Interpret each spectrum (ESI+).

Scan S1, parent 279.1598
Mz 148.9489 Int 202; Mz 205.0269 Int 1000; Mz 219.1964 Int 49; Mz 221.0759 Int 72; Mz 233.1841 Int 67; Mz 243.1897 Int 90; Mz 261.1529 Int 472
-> Tentative composition C16H23O4+. Much of the strong signal is not assigned to this ion. Retention 0.3 min.

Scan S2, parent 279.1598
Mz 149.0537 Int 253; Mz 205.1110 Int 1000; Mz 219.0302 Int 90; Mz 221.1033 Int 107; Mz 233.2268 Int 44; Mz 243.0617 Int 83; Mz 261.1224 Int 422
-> Composition C16H23O4+; not identified further. This scan alone may not settle the call. Much of the strong signal is not assigned to this ion. Retention 1.1 min.

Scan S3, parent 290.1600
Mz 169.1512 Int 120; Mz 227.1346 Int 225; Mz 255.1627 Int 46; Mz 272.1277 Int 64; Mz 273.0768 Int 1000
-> Composition C13H24NO6+; not identified further. This scan alone may not settle the call. Much of the strong signal is not assigned to this ion. Retention 1.1 min.

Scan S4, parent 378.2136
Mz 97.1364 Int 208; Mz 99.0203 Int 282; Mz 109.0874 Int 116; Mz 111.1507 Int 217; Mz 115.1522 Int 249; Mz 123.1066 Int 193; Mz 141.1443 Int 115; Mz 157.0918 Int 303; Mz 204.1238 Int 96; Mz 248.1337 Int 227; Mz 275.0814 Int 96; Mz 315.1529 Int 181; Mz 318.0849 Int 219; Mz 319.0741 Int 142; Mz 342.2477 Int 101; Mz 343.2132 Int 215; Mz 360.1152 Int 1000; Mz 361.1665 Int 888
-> Tentative composition C17H32NO8+. This scan alone may not settle the call. Much of the strong signal is not assigned to this ion. Retention 1.6 min.

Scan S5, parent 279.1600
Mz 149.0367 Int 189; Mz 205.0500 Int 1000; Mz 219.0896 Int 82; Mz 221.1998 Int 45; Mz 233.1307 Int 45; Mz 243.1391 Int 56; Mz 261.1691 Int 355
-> Composition C16H23O4+; not identified further. This scan alone may not settle the call. Much of the strong signal is not assigned to this ion. Retention 1.7 min.

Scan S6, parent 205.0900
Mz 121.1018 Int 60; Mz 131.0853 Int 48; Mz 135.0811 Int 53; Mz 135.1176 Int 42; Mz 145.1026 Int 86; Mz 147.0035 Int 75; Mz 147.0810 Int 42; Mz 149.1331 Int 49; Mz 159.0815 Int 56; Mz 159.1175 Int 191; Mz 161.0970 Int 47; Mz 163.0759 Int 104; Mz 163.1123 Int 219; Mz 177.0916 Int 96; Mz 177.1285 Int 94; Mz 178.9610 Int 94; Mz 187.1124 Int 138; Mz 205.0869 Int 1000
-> Small ions: 131.0853 C10H11+. No confident formula. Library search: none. Retention 1.8 min.

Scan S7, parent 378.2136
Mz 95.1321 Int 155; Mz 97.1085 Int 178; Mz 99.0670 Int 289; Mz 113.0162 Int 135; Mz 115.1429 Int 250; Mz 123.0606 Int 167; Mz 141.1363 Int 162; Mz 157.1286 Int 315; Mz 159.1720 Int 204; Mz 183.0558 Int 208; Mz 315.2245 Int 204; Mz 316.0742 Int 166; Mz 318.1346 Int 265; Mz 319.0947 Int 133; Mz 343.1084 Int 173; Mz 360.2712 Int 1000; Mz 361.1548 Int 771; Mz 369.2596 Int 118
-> Tentative composition C17H32NO8+. This scan alone may not settle the call. Much of the strong signal is not assigned to this ion. Retention 2.0 min.

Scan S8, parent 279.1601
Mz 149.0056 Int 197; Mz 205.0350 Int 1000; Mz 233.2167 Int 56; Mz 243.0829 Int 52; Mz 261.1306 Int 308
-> Composition C16H23O4+; not identified further. This scan alone may not settle the call. Much of the strong signal is not assigned to this ion. Retention 2.1 min.

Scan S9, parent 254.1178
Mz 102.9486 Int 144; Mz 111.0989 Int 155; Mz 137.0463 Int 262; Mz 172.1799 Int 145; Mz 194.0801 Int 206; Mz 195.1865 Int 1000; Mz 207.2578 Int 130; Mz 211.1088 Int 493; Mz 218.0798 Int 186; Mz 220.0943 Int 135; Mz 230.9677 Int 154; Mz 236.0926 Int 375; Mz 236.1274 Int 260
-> Tentative composition C16H16NO2+. This scan alone may not settle the call. Retention 2.2 min.

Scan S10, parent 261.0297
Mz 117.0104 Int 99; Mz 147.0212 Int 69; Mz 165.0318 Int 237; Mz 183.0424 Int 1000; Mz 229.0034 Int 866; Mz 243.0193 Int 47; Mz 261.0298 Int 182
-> Reads as metal adduct ion. Confidence 0.72. Retention 2.3 min.

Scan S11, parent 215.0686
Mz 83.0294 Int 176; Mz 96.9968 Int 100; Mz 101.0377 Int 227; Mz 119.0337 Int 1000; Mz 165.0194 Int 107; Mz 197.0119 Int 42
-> Tentative formulas, best first: C6H16O6P+ 0.28. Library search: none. Retention 2.4 min.

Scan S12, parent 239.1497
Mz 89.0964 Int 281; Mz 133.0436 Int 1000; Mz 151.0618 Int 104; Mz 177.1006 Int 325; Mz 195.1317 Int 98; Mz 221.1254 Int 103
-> Composition C10H23O6+; not identified further. This scan alone may not settle the call. Much of the strong signal is not assigned to this ion. Retention 2.4 min.

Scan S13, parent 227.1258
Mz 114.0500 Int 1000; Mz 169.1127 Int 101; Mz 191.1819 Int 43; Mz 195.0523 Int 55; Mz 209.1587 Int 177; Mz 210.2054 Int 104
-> Tentative composition C8H15N6O2+. Another ion of the same compound would help confirm this. Much of the strong signal is not assigned to this ion. Retention 2.5 min.

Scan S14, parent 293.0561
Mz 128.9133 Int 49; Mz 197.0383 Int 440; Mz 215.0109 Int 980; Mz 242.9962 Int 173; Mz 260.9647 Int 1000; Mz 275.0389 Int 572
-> Tentative composition C7H19O8P2+. Another ion of the same compound would help confirm this. Much of the strong signal is not assigned to this ion. Retention 2.5 min.

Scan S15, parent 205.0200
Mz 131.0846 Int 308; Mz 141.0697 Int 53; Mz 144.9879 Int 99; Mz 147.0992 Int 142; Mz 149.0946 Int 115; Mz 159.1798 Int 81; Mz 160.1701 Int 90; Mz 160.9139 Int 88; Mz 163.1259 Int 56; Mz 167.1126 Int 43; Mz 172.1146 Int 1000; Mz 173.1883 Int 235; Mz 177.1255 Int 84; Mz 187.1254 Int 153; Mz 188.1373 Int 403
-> No confident formula. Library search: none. Retention 2.6 min.

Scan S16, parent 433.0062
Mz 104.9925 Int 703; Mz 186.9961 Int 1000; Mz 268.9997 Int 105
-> Likely salt cluster ion: C10H15O10Na6+. Confidence 0.87. Retention 2.6 min.

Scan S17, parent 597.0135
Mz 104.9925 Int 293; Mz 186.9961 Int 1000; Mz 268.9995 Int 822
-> Likely salt cluster ion: C14H21O14Na8+. Confidence 0.94. Retention 2.7 min.

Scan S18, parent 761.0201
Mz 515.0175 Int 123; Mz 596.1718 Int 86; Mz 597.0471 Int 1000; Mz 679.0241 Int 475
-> Likely salt cluster ion: C18H27O18Na10+. This scan alone may not settle the call. Confidence 0.84. Retention 2.7 min.

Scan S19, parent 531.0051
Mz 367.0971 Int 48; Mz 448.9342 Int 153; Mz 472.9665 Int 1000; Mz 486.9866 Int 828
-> Reads as inorganic or metal-containing ion. This scan alone may not settle the call. Confidence 0.78. Retention 2.7 min.

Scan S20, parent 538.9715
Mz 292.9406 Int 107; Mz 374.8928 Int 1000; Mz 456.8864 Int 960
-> Reads as inorganic or metal-containing ion. This scan alone may not settle the call. Confidence 0.78. Retention 2.8 min.

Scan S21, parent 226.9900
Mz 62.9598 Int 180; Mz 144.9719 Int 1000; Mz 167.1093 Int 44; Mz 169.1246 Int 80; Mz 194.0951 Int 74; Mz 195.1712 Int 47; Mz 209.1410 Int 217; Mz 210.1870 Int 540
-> Likely salt cluster ion: C4H7O5Na4+. This scan alone may not settle the call. Confidence 0.90. Retention 2.8 min.

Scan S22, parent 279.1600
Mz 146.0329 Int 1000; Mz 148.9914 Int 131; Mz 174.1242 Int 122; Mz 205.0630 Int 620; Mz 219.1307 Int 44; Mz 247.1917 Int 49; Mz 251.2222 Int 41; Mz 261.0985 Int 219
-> Composition C16H23O4+; not identified further. This scan alone may not settle the call. Much of the strong signal is not assigned to this ion. Retention 3.0 min.

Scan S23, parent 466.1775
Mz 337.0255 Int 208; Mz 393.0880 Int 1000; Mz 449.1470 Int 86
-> Tentative formulas, best first: C28H24N3O4+ 0.75. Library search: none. Retention 3.0 min.

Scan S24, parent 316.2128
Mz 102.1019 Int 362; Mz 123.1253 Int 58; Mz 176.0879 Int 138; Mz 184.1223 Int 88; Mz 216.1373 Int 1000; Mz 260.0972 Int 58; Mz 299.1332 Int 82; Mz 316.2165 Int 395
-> Composition C16H30NO5+; not identified further. This scan alone may not settle the call. Confidence 0.98. Retention 3.1 min.

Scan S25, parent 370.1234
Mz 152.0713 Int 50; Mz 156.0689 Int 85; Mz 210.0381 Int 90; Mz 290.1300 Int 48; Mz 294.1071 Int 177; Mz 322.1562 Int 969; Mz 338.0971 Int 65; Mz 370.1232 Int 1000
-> Tentative formulas, best first: C19H20N3O3S+ 0.62. The first would be C19H19N3O3S as [M+H]+. Assuming C19H20N3O3S+: assigned ions: 338.0971 C18H16N3O2S+, 322.1562 C19H20N3O2+, 294.1071 C17H16N3S+, 290.1300 C18H16N3O+, 210.0381 C13H8NS+, 152.0713 C8H10NO2+. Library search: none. Retention 3.2 min.

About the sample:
Instrument: LTQ Velos ETD
Sample: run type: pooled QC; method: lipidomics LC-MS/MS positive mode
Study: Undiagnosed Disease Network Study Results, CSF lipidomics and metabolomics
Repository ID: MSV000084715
